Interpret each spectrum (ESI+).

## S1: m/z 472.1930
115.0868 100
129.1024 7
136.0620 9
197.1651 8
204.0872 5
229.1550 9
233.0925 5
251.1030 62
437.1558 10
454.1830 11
Precursor loses H2O to 454.1830. Formula candidates: C20H30N3O10+ (score 0.61, explains 89%). Top candidate: [M+H]+ of C20H29N3O10. Under C20H30N3O10+: fragments: 454.1830 C20H28N3O9+, 437.1558 C20H25N2O9+, 251.1030 C12H15N2O4+, 233.0925 C12H13N2O3+, 229.1550 C11H21N2O3+, 204.0872 C8H14NO5+, 197.1651 C11H21N2O+, 129.1024 C6H13N2O+, 115.0868 C5H11N2O+. Observed at 1.9 min.

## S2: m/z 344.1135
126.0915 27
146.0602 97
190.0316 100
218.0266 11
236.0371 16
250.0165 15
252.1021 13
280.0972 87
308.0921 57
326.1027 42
Precursor loses H2O to 326.1027, 2 H2O to 308.0921, CH2O2 + H2O to 280.0972. Small ions: 126.0915 C7H12NO+. Observed at 2.6 min.

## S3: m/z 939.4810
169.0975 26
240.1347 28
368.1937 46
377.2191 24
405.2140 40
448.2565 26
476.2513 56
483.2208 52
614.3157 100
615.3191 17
No confident match or formula. Observed at 2.6 min.

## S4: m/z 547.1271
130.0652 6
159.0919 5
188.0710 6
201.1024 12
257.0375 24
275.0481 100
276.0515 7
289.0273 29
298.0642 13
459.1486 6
Small ions: 159.0919 C10H11N2+, 130.0652 C9H8N+. Observed at 2.9 min.

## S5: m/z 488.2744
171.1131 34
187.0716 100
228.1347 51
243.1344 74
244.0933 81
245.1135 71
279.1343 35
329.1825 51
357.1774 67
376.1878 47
No confident match or formula. Observed at 2.2 min.

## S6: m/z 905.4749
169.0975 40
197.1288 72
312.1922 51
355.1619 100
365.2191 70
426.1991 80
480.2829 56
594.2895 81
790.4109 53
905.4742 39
Not annotated. Observed at 2.4 min.

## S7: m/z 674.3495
120.0810 39 C8H10N+
129.1023 13 C6H13N2O+
217.1339 75 C13H17N2O+
226.1189 46 C10H16N3O3+
245.1288 49 C14H17N2O2+
430.2300 34 C18H32N5O7+
470.2408 13
527.2831 100 C23H39N6O8+
528.2849 13
674.3524 22 precursor
[M+H]+ of C32H47N7O9; probably CC(C)C(NC(=O)C(CO)NC(=O)C(CCC(N)=O)NC(=O)C1CCCN1C(=O)C1CCCN1C(=O)C(N)Cc1ccccc1)C(=O)O or a near isomer. Class: Polypeptides. Observed at 2.9 min.
Ranked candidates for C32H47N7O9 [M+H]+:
- CC(C)C(NC(=O)C(CO)NC(=O)C(CCC(N)=O)NC(=O)C1CCCN1C(=O)C1CCCN1C(=O)C(N)Cc1ccccc1)C(=O)O (73%)
- other (27%)

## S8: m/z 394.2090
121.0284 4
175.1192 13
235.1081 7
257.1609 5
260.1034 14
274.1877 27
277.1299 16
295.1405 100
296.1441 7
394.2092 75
Not annotated. Observed at 2.8 min.

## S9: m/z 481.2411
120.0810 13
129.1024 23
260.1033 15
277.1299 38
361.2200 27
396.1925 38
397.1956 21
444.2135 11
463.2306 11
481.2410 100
Precursor loses H2O to 463.2306. Small ions: 129.1024 C6H13N2O+, 120.0810 C8H10N+. Formula candidates: C21H33N6O7+ (score 0.11, explains 93%). Observed at 2.4 min.

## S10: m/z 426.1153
129.1024 9 C6H13N2O+
158.0440 42
215.1395 25
234.9981 26
243.0398 10
290.0865 10
291.0608 100
341.1505 9
343.1659 18
426.1143 15 precursor
Likely formula C14H22N5O7P ([M+Na]+, ion C14H22N5NaO7P+). Class: Purine nucleotides. Observed at 1.8 min.
Ranked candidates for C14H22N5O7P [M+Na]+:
- B-Factor, CCCCOP(=O)(O)OC1C(CO)OC(n2cnc3c(N)ncnc32)C1O (30%)
- CCCCOP(=O)(O)OC1C(O)C(CO)OC1n1cnc2c(N)ncnc21 (in silico) (4%)
- other (66%)

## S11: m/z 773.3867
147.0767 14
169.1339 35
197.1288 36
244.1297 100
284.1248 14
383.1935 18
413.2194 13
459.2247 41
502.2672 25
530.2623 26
Small ions: 169.1339 C9H17N2O+, 147.0767 C5H11N2O3+. Observed at 2.5 min.

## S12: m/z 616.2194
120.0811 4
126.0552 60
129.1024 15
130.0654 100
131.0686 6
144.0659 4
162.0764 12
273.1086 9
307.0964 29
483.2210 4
Small ions: 130.0654 C9H8N+, 129.1024 C6H13N2O+, 126.0552 C6H8NO2+. Formula candidates: C22H38N3O17+ (score 0.38, explains 94%). Observed at 2.6 min.

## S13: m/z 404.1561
116.0708 6
129.0660 5
137.0599 50 C8H9O2+
179.0705 9 C10H11O3+
187.0870 6
207.0655 100 C11H11O4+
208.0687 7
225.0761 9 C11H13O5+
260.1396 13 C16H20O3+•
288.1346 6
Likely formula C17H22O10 ([M+NH4]+, ion C17H26NO10+). Observed at 2.4 min.

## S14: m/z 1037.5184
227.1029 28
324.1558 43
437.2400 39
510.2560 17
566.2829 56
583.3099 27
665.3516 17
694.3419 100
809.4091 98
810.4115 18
Unassigned. Observed at 3.0 min.

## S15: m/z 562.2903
104.0530 15 C4H10NS+
129.1024 6 C6H13N2O+
185.0923 12 C8H13N2O3+
187.1081 4
203.1030 5 C8H15N2O4+
229.1551 100 C11H21N2O3+
230.1587 7
316.1333 3
360.1959 8 C16H30N3O4S+
Likely formula C24H43N5O8S ([M+H]+, ion C24H44N5O8S+). Observed at 2.7 min.

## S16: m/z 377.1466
229.0978 3
244.0959 15 C14H14NO3+
256.0962 5 C15H14NO3+
257.1037 100 C13H13N4O2+ from *Cn1c2nc(=O)[nH]c(=O)c-2nc2cc(C)c(C)cc21
258.1075 7
282.0876 8 C15H12N3O3+
300.0982 4 C15H14N3O4+
360.1196 40 C17H18N3O6+
361.1232 3
377.1445 7 precursor
[M+H]+ of C17H20N4O6, probably Riboflavin, Cc1cc2nc3c(=O)[nH]c(=O)nc-3n(CC(O)C(O)C(O)CO)c2cc1C. Class: Pteridines and derivatives. Observed at 3.0 min.
Ranked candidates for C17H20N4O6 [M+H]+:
- Riboflavin, Cc1cc2nc3c(=O)[nH]c(=O)nc-3n(CC(O)C(O)C(O)CO)c2cc1C (80%)
- other (20%)

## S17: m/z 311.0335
236.0015 18 C10H6NO4S+
254.0121 100 C10H8NO5S+
255.0158 5
265.0281 79 C11H9N2O4S+
266.0319 5
293.0231 3
311.0336 34 precursor
Likely formula C12H10N2O6S ([M+H]+, ion C12H11N2O6S+). Class: Carboxylic acids and derivatives. Observed at 2.6 min.

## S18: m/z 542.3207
116.0708 18 C5H10NO2+
171.1494 10 C9H19N2O+
183.1496 7 C10H19N2O+
199.1444 8 C10H19N2O2+
201.1236 11 C9H17N2O3+
215.1395 18 C10H19N2O3+
229.1187 93 C10H17N2O4+
328.1873 100 C15H26N3O5+
329.1907 8
399.2607 9 C19H35N4O5+
Tentative composition C25H44N5O8+. A better scan would help confirm this. Observed at 2.5 min.
Ranked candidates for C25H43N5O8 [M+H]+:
- CC(C)CC(N)C(=O)NC(CC(=O)O)C(=O)NC(C(=O)N1CCCC1C(=O)NC(C(=O)O)C(C)C)C(C)C (18%)
- CC(C)C(NC(=O)C1CCCN1C(=O)C(NC(=O)C(NC(=O)C(N)CCC(=O)O)C(C)C)C(C)C)C(=O)O (7%)
- other (75%)

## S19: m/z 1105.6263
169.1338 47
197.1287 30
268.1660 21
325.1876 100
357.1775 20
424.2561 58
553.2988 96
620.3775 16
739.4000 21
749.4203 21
Small ions: 169.1338 C9H17N2O+. Observed at 2.9 min.

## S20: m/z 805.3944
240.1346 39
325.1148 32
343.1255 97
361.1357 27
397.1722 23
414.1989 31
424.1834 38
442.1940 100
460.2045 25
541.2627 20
Unassigned. Observed at 2.8 min.

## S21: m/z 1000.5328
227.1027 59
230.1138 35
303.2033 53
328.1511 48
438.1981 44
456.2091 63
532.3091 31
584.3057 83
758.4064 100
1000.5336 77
No annotation. Observed at 2.4 min.

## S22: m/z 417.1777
116.0708 92 C5H10NO2+
130.0654 14 C9H8N+
132.0810 23 C9H10N+
143.0454 31 C5H7N2O3+
187.0869 32 C11H11N2O+
256.1086 16 C14H14N3O2+
274.1190 100 C14H16N3O3+
284.1034 46 C15H14N3O3+
299.1588 11
302.1140 23 C15H16N3O4+
[M+H]+ of C20H24N4O6; probably NC(CC(=O)O)C(=O)NC(Cc1c[nH]c2ccccc12)C(=O)N1CCCC1C(=O)O or a near isomer. Observed at 2.5 min.
Ranked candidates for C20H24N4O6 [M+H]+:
- NC(CC(=O)O)C(=O)NC(Cc1c[nH]c2ccccc12)C(=O)N1CCCC1C(=O)O (72%)
- other (28%)

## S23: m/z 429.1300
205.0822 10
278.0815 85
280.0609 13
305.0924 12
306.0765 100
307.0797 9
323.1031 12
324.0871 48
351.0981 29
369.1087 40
Precursor loses C2H4O2 to 369.1087. Formula candidates: C21H21N2O8+ (score 0.55, explains 97%). Top candidate: [M+H]+ of C21H20N2O8. Under C21H21N2O8+: peaks explained: 369.1087 C19H17N2O6+, 351.0981 C19H15N2O5+, 324.0871 C18H14NO5+, 323.1031 C18H15N2O4+, 306.0765 C18H12NO4+, 305.0924 C18H13N2O3+, 280.0609 C16H10NO4+, 278.0815 C17H12NO3+, 205.0822 C7H13N2O5+. Observed at 2.2 min.

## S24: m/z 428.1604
120.0809 5 C8H10N+
182.0499 42 C6H8N5S+
217.1186 6 C9H17N2O4+
229.1552 4
248.0969 16 C11H14N5S+
266.1075 100 C11H16N5OS+
267.1112 8
320.1399 5
338.1498 4
428.1603 16 precursor
Likely formula C17H25N5O6S ([M+H]+, ion C17H26N5O6S+). Observed at 2.7 min.
Ranked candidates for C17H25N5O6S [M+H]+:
- CSc1nc(NCC=C(C)COC2OC(CO)C(O)C(O)C2O)c2[nH]cnc2n1 (in silico) (11%)
- other (89%)

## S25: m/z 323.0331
204.0117 16 C10H6NO2S+
259.0176 4
277.0282 5 C12H9N2O4S+
305.0231 100 C13H9N2O5S+
306.0264 7
323.0337 16 precursor
Likely formula C13H10N2O6S ([M+H]+, ion C13H11N2O6S+). Observed at 2.9 min.

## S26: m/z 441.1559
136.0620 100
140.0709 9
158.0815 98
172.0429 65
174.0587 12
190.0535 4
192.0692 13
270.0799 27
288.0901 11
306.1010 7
Small ions: 158.0815 C7H12NO3+, 140.0709 C7H10NO2+. Observed at 1.4 min.

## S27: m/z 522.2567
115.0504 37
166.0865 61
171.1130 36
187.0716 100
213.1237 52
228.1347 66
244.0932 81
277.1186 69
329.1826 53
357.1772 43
Small ions: 115.0504 C4H7N2O2+. Observed at 2.4 min.

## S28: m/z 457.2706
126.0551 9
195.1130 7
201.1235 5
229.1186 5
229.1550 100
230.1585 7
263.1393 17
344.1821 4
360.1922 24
Small ions: 126.0551 C6H8NO2+. Formula candidates: C26H37N2O5+ (score 0.13, explains 79%). Observed at 2.6 min.

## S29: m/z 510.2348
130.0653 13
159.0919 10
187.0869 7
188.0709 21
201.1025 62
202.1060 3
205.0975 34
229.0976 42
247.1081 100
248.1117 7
Small ions: 159.0919 C10H11N2+, 130.0653 C9H8N+. Formula candidates: C26H32N5O6+ (score 0.11, explains 100%). Observed at 2.9 min.

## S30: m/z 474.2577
115.0504 29 C4H7N2O2+
136.0620 25 C5H6N5+
159.0768 28 C6H11N2O3+
171.1130 32 C8H15N2O2+
187.0717 100 C7H11N2O4+
228.1347 50 C10H18N3O3+
229.1187 58 C10H17N2O4+
244.0932 92 C9H14N3O5+
329.1823 40 C14H25N4O5+
357.1775 52 C15H25N4O6+
Tentative composition C20H36N5O8+. Observed at 1.6 min.

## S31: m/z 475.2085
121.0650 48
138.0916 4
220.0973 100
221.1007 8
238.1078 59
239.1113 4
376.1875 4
Possibly a dimer of the ion at 238.1078. Small ions: 121.0650 C8H9O+. Formula candidates: C24H31N2O8+ (score 0.27, explains 93%). Observed at 1.9 min.

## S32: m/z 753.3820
115.0868 15 C5H11N2O+
226.1189 100 C10H16N3O3+
327.1666 6
338.1353 11
355.1618 55
396.2248 8
454.2311 6
455.2139 15
472.2409 35
473.2439 6
Likely formula C33H52N8O12 ([M+H]+, ion C33H53N8O12+). Observed at 3.0 min.

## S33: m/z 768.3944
116.0707 6 C5H10NO2+
120.0809 6 C8H10N+
126.0552 7 C6H8NO2+
195.1130 10 C10H15N2O2+
213.1237 54 C10H17N2O3+
310.1766 42
360.1560 8
407.2296 100
408.2327 12
457.2090 7
Likely formula C38H53N7O10 ([M+H]+, ion C38H54N7O10+). Observed at 3.0 min.

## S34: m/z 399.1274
116.0707 2 C5H10NO2+
120.0810 2 C8H10N+
126.0916 3 C7H12NO+
129.1024 4 C6H13N2O+
143.1180 2 C7H15N2O+
229.1552 22
279.0859 8
356.1226 3 C16H19N3NaO5+
382.1013 3 C17H17N3NaO6+
399.1284 100 precursor
Composition C17H20N4NaO6+; not identified further. Class: Pteridines and derivatives. Another ion of the same compound would help confirm this. Observed at 2.3 min.

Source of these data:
Species: Streptomyces sp.
Acquired on: Q Exactive
Study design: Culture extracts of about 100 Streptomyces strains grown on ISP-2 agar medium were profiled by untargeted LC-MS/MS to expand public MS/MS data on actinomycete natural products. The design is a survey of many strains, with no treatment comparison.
Medium: ISP-2 agar
Method: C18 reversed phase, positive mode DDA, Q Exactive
Time: 14 days
Extract: methanol
Material: culture extract
Project: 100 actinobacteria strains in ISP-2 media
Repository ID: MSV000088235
